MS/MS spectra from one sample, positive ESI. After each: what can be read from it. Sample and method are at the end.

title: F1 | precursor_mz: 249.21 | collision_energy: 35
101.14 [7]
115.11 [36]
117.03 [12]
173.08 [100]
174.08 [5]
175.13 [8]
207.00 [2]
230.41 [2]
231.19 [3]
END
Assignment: Best ion formula, uncertain: C13H29O4+. This spectrum alone may not be enough to confirm it. The spectrum may be mixed. Observed at 1.2 min.

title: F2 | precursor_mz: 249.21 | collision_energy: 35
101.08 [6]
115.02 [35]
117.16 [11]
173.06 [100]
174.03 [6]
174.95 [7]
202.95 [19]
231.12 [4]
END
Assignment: Best ion formula, uncertain: C13H29O4+. This spectrum alone may not be enough to confirm it. Observed at 5.3 min.

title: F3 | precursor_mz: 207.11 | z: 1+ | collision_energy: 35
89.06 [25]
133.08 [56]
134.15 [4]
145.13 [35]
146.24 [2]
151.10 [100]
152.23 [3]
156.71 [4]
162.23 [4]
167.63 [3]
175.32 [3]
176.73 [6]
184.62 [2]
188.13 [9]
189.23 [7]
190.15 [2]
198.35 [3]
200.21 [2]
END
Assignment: Best ion formula, uncertain: C11H15N2O2+. This spectrum alone may not be enough to confirm it. Observed at 14.2 min.

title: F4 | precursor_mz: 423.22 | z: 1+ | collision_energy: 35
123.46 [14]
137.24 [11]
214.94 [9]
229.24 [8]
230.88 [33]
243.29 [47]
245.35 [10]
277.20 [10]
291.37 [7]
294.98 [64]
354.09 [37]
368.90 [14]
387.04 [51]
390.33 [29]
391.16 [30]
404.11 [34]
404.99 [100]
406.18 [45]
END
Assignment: Best ion formula, uncertain: C20H31N4O6+. This spectrum alone may not be enough to confirm it. Observed at 22.9 min.

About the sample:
Species named by the depositors: Glycine max
Instrument: LTQ-FT (Thermo Fisher Scientific)
Sample: cultivar: Tanbakuro; organism: Glycine max; tissue: green seed
Project: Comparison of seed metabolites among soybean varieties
